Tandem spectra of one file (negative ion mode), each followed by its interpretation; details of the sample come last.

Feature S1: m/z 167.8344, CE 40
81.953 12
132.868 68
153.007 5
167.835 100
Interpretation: Reads as inorganic or metal-containing ion. Retention time: 7.5 min.

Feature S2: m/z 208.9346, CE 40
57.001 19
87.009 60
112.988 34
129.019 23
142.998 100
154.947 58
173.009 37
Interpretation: No annotation. Retention time: 7.5 min.

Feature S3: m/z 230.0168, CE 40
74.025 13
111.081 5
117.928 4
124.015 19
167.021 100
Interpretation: No annotation. Retention time: 7.6 min.

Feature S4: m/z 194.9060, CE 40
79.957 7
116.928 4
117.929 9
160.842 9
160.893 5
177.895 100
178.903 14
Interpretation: Reads as inorganic or metal-containing ion. Retention time: 7.6 min.

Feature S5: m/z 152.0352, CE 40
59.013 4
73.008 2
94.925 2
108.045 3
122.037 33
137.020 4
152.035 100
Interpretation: C7H6NO3-; most likely C7H7NO3 as [M-H]-. No structure assigned. Retention time: 7.5 min.

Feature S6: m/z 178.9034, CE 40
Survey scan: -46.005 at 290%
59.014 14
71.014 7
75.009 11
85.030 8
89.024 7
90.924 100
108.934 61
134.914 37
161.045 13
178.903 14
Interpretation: Reads as inorganic or metal-containing ion. Retention time: 7.7 min.

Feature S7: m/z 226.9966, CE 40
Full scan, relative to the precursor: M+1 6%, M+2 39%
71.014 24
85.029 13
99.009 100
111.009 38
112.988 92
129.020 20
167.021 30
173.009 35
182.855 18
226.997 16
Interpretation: C6H8ClO7-; most likely C6H9ClO7 as [M-H]-. No structure assigned. Retention time: 7.6 min.
Possible structures (probability): O=C1OC(C(O)CO)C2(O)OC12O as [M+Cl]-: 0.08 | 5-[(1S)-1,2-dihydroxyethyl]-4-hydroperoxyoxolane-2,3-dione, O=C1OC(C(O)CO)C(OO)C1=O as [M+Cl]-: 0.07 | 5-[(1S)-1,2-dihydroxyethyl]-3,3-dihydroxyoxolane-2,4-dione, O=C1OC(C(O)CO)C(=O)C1(O)O as [M+Cl]-: 0.06 | O=C(O)C(O)C(O)C(Cl)C(O)C(=O)O as [M-H]- (in silico): 0.04 | other: 0.75
Fragment ions: 71.014: C3H3O2- | 85.029: C4H5O2- | 99.009: C4H3O3- | 111.009: C5H3O3- | 112.988: C4HO4- | 129.020: C5H5O4- (CH3ClO3 lost) | 173.009: C6H5O6- (H3ClO lost) | 226.997: precursor

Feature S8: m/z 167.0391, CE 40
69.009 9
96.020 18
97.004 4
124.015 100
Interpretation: Unassigned. The spectrum may be mixed. Retention time: 7.7 min.

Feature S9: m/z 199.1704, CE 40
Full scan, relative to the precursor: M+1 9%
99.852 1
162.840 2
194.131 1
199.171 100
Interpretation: Ion formula probably C12H23O2-. Retention time: 7.7 min.

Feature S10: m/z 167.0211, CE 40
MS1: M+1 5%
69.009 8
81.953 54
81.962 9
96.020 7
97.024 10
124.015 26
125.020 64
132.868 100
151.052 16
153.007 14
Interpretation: C5H3N4O3-; most likely C5H4N4O3 as [M-H]-. No structure assigned. Some main peaks are unassigned, so the spectrum may be mixed. Retention time: 7.6 min.

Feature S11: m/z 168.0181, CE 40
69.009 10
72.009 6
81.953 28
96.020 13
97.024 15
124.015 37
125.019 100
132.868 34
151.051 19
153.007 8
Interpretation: No annotation. The spectrum may be mixed. Retention time: 7.6 min.

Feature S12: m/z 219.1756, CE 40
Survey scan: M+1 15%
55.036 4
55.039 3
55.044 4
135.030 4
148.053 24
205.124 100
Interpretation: Ion formula probably C15H23O-. Some main peaks are unassigned, so the spectrum may be mixed. Retention time: 7.6 min.

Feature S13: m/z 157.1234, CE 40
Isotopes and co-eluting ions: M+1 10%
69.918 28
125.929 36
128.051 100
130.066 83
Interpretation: Composition C9H17O2-; not identified further. Some main peaks are unassigned, so the spectrum may be mixed. Retention time: 7.6 min.

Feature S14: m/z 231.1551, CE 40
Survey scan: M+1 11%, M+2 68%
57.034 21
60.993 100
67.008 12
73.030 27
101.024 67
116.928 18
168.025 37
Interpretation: Not annotated. Retention time: 7.6 min.

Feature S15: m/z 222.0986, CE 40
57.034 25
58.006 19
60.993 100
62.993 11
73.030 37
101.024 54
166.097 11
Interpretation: Ranked ion formulas (unconfirmed): C8H16NO6-, score 0.87. Top candidate: [M-H]- of C8H17NO6. Assuming C8H16NO6-: assigned ions: 101.024 C4H5O3-, 73.030 C3H5O2-, 60.993 CHO3-, 57.034 C3H5O-. Retention time: 7.6 min.

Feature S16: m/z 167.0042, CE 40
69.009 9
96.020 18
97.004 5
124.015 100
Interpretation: No confident match or formula. The spectrum may be mixed. Retention time: 7.7 min.

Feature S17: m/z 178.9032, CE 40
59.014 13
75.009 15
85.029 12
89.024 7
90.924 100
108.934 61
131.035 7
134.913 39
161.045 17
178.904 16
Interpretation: Reads as inorganic or metal-containing ion. The spectrum may be mixed. Retention time: 7.6 min.

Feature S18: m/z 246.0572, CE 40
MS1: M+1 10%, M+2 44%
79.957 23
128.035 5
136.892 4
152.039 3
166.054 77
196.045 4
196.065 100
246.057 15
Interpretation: Ranked ion formulas (unconfirmed): C7H17ClNO4S-, score 0.26; C6H17NO5PS-, score 0.25. Retention time: 7.5 min.

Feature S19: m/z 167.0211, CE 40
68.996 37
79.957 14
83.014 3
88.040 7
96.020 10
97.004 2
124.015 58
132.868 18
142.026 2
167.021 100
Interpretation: Tentatively Uric acid, O=c1[nH]c(=O)c2[nH]c(O)nc2[nH]1 or a related isomer (C5H4N4O3, [M-H]-). The spectrum may be mixed. Retention time: 7.5 min.

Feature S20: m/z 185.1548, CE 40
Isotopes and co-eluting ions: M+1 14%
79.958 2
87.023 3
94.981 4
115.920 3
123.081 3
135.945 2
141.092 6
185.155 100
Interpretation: Composition C11H21O2-; not identified further. Retention time: 7.6 min.

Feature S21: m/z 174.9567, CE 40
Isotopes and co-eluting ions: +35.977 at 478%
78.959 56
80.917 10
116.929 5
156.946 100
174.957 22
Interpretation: Likely Medronic acid, O=P(O)(O)CP(=O)(O)O (CH6O6P2, [M-H]-). Class: Organic phosphonic acids and derivatives. Retention time: 7.5 min.
Possible structures for CH6O6P2 [M-H]- (probability): Medronic acid, O=P(O)(O)CP(=O)(O)O: 0.79 | [hydroxy(hydroxymethyl)phosphoryl]phosphonic acid, O=P(O)(O)P(=O)(O)CO: 0.05 | other: 0.16
Fragment ions: 78.959: O3P- metaphosphate | 156.946: CH3O5P2- (H2O lost) | 174.957: precursor

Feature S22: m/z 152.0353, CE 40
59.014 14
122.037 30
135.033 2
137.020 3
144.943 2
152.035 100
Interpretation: C7H6NO3-; most likely C7H7NO3 as [M-H]-. No structure assigned. Retention time: 7.7 min.

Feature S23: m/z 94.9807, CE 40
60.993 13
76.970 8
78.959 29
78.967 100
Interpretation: Reads as inorganic or metal-containing ion. Retention time: 7.7 min.

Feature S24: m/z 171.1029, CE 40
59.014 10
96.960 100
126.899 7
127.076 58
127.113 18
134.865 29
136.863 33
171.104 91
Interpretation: Ion formula probably C9H15O3-. The spectrum may be mixed. Retention time: 7.7 min.

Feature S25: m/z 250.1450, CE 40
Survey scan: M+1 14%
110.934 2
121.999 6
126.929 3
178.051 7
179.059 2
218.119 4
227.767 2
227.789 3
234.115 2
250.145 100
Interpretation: Ion formula probably C14H20NO3-. Retention time: 7.7 min.

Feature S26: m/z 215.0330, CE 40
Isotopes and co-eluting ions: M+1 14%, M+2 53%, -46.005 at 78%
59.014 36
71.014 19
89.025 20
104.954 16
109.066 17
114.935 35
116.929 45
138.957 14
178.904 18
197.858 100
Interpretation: Reads as inorganic or metal-containing ion. Retention time: 7.6 min.

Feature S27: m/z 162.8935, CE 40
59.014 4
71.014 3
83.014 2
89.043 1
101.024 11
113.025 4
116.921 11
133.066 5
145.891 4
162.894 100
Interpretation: No confident match or formula. The spectrum may be mixed. Retention time: 7.6 min.

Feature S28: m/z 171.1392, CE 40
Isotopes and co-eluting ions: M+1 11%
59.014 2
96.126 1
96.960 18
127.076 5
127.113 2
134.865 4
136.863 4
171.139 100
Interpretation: C10H19O2-; most likely C10H20O2 as [M-H]-. No structure assigned. Retention time: 7.6 min.

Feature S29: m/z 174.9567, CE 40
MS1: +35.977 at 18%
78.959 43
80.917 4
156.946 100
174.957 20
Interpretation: Likely Medronic acid, O=P(O)(O)CP(=O)(O)O (CH6O6P2, [M-H]-). Class: Organic phosphonic acids and derivatives. Retention time: 7.7 min.
Possible structures for CH6O6P2 [M-H]- (probability): Medronic acid, O=P(O)(O)CP(=O)(O)O: 0.79 | [hydroxy(hydroxymethyl)phosphoryl]phosphonic acid, O=P(O)(O)P(=O)(O)CO: 0.05 | other: 0.16
Fragment ions: 78.959: O3P- metaphosphate | 156.946: CH3O5P2- (H2O lost) | 174.957: precursor

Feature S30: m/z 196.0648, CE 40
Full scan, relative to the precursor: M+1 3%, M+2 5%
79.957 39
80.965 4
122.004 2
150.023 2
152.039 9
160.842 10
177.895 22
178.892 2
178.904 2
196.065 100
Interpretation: Likely 3-[2-hydroxyethyl(methyl)amino]propane-1-sulfonic acid, CN(CCO)CCCS(=O)(=O)O (C6H15NO4S, [M-H]-). Class: Organic sulfonic acids and derivatives. Retention time: 7.5 min.
Possible structures for C6H15NO4S [M-H]- (probability): 3-[2-hydroxyethyl(methyl)amino]propane-1-sulfonic acid, CN(CCO)CCCS(=O)(=O)O: 0.74 | other: 0.26
Fragment ions: 80.965: HO3S- | 150.023: C4H8NO3S- (C2H6O lost) | 152.039: C4H10NO3S- (C2H4O lost) | 196.065: precursor

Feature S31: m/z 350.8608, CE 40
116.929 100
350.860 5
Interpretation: Reads as inorganic or metal-containing ion. This scan alone may not settle the call. Retention time: 7.6 min.

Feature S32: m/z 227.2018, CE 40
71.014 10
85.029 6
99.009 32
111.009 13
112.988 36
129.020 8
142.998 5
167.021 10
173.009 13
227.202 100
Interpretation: C14H27O2-; most likely C14H28O2 as [M-H]-. No structure assigned. Some main peaks are unassigned, so the spectrum may be mixed. The spectrum may be mixed. Retention time: 7.6 min.

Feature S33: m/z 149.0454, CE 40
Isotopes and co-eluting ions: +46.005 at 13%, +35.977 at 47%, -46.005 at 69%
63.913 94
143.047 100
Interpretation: Ion formula probably C5H9O5-. This ion alone may not settle the call. Retention time: 7.5 min.

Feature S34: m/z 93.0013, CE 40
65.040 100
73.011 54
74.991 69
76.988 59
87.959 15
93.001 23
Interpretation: Losses from the precursor: H2O to 74.991. The spectrum may be mixed. Retention time: 7.5 min.

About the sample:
MS platform: Thermo Q Exactive HF-X Orbitrap
Method: negative ion data-dependent MS/MS
Run type: pooled QC
Sample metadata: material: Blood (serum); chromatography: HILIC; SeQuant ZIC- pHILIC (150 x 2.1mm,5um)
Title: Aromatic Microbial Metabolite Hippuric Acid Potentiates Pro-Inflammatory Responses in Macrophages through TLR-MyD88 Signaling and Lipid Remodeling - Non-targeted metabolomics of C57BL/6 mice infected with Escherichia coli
